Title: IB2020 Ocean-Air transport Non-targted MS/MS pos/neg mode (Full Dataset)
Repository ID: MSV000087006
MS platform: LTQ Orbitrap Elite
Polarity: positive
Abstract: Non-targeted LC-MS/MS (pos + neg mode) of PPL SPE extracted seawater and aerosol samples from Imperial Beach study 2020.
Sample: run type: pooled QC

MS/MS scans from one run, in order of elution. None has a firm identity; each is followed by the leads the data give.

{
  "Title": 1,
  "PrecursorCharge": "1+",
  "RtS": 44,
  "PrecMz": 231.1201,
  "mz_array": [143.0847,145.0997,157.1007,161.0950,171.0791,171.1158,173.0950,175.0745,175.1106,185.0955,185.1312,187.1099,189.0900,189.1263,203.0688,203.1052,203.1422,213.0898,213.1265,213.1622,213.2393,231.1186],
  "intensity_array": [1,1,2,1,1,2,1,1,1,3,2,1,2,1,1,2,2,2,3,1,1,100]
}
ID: Tentative composition C9H20NaO5+. This ion alone may not settle the call.

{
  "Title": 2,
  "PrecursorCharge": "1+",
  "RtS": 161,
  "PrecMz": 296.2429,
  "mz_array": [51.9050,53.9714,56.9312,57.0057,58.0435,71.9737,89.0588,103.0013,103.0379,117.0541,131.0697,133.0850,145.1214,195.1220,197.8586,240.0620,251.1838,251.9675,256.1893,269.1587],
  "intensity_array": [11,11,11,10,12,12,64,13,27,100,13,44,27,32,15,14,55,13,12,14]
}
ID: Tentative composition C14H34NO5+. Estimated probability 0.61.
Fragment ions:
251.1838 = C12H27O5+ loss of C2H7N
195.1220 = C8H19O5+
145.1214 = C8H17O2+
133.0850 = C6H13O3+
131.0697 = C6H11O3+
117.0541 = C5H9O3+
103.0379 = C4H7O3+
89.0588 = C4H9O2+
Candidates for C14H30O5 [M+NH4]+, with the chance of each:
CCCCOCCOCCOCC(OCC)OCC (in silico): 0.15
not listed: 0.85

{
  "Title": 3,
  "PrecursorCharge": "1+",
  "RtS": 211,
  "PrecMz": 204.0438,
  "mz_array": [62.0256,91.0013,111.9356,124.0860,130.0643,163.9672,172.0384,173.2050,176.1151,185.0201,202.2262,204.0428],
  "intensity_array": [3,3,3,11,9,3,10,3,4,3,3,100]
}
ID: Losses from the precursor: SO3 to 124.0860. Low-mass fragments fit 130.0643 C9H8N+, 124.0860 C6H10N3+. Commonly read as 130.0643 (indole methylene), though other structures fit. Formula: undetermined. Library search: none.

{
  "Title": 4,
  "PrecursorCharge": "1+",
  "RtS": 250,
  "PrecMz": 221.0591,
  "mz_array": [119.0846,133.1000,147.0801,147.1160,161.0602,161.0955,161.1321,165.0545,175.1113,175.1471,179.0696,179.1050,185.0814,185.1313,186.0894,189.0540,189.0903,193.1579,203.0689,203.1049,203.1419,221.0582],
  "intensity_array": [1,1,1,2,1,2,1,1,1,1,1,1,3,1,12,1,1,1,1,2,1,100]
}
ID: Tentative composition C10H10ClN4+. Estimated probability 0.59.
Fragment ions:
221.0582 = C10H10ClN4+ precursor
186.0894 = C10H10N4+•
185.0814 = C10H9N4+ loss of HCl
Candidates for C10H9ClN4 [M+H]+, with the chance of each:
4-N-(5-chloropyrimidin-2-yl)benzene-1,4-diamine, Nc1ccc(Nc2ncc(Cl)cn2)cc1: 0.13
Nc1ccc(Nc2nccc(Cl)n2)cc1 (in silico): 0.07
not listed: 0.80

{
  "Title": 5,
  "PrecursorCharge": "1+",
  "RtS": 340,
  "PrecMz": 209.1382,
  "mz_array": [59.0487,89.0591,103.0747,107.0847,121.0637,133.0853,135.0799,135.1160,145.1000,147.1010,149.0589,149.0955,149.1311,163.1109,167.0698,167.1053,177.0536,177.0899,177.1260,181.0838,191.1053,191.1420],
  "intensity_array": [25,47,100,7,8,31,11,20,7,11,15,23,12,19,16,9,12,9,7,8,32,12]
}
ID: Low-mass fragments fit 163.1109 C11H15O+, 147.1010 C7H15O3+, 135.1160 C10H15+, 133.0853 C6H13O3+, 103.0747 C5H11O2+, 89.0591 C4H9O2+, 59.0487 C3H7O+. Commonly read as 133.0853 (polyethylene glycol unit), 89.0591 (polyethylene glycol unit), though other structures fit. Formula: undetermined. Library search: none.

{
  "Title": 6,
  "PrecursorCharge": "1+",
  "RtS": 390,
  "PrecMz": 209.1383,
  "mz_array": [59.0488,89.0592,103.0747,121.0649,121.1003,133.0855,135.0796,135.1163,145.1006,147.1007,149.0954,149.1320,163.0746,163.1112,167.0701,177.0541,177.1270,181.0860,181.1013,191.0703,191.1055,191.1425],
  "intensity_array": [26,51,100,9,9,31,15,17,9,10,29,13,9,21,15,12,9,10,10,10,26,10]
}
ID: Low-mass fragments fit 147.1007 C7H15O3+, 135.0796 C9H11O+, 133.0855 C6H13O3+, 103.0747 C5H11O2+, 89.0592 C4H9O2+, 59.0488 C3H7O+. Commonly read as 133.0855 (polyethylene glycol unit), 89.0592 (polyethylene glycol unit), though other structures fit. Formula candidates: C9H21O5+ (score 0.33, explains 40%). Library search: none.

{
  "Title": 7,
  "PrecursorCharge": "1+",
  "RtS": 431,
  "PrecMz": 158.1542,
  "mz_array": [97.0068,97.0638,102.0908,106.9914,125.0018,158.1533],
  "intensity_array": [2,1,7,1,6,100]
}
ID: Ion C9H20NO+, likely [M+H]+ of C9H19NO; structure open.

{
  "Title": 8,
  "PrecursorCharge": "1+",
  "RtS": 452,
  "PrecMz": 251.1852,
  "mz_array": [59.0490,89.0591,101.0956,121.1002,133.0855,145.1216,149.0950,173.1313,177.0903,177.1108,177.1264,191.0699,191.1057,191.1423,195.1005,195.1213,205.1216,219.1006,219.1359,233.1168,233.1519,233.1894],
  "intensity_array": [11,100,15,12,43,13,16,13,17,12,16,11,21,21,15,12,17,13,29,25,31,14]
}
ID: Tentatively Tetraethyleneglycol monobutyl ether, CCCCOCCOCCOCCOCCO or a related isomer (C12H26O5, [M+H]+).

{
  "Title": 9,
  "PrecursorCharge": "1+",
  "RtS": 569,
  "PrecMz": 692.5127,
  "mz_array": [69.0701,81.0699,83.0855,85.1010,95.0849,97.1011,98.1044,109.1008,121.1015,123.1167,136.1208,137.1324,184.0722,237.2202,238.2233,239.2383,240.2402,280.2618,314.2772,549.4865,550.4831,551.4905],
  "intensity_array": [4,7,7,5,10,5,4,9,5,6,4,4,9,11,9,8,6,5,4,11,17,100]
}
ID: Losses from the precursor: C2H8NO4P to 551.4905. Low-mass fragments fit 109.1008 C8H13+, 95.0849 C7H11+, 83.0855 C6H11+, 81.0699 C6H9+. Formula: undetermined. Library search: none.

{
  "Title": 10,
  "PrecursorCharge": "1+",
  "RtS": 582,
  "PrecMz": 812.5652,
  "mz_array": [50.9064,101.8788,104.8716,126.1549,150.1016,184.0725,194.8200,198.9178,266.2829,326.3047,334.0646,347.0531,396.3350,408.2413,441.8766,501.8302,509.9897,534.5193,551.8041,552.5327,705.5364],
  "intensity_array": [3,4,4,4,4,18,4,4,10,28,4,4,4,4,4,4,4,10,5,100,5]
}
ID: A weak lead: PI-Cer 35:0;O3, C41H82NO12P, [M+H]+. Estimated probability 0.63.
Fragment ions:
552.5327 = C35H70NO3+
266.2829 = C18H36N+
184.0725 = C5H15NO4P+

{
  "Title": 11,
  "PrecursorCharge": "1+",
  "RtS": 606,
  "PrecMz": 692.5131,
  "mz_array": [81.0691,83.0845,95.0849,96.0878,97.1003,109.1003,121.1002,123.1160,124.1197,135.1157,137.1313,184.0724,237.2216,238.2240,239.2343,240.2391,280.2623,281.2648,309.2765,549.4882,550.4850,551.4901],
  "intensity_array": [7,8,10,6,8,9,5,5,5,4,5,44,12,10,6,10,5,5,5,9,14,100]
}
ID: Losses from the precursor: C2H8NO4P to 551.4901. Low-mass fragments fit 123.1160 C9H15+, 109.1003 C8H13+, 97.1003 C7H13+, 95.0849 C7H11+, 81.0691 C6H9+. Formula: undetermined. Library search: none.

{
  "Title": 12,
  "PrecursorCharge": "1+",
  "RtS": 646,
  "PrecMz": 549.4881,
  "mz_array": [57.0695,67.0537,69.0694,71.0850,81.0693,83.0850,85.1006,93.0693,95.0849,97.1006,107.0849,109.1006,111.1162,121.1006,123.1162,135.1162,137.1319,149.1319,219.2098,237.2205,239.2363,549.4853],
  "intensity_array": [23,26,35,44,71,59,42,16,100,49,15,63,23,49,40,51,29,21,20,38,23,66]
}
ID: Ion C35H65O4+, likely [M+H-H2O]+ of C35H66O5; structure open. Estimated probability 0.90.
Fragment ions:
549.4853 = C35H65O4+ precursor
239.2363 = C16H31O+
237.2205 = C16H29O+
219.2098 = C16H27+
149.1319 = C11H17+
137.1319 = C10H17+
135.1162 = C10H15+
123.1162 = C9H15+
121.1006 = C9H13+
111.1162 = C8H15+
109.1006 = C8H13+
107.0849 = C8H11+
97.1006 = C7H13+
95.0849 = C7H11+
93.0693 = C7H9+
85.1006 = C6H13+
83.0850 = C6H11+
81.0693 = C6H9+
71.0850 = C5H11+
69.0694 = C5H9+
67.0537 = C5H7+
57.0695 = C4H9+
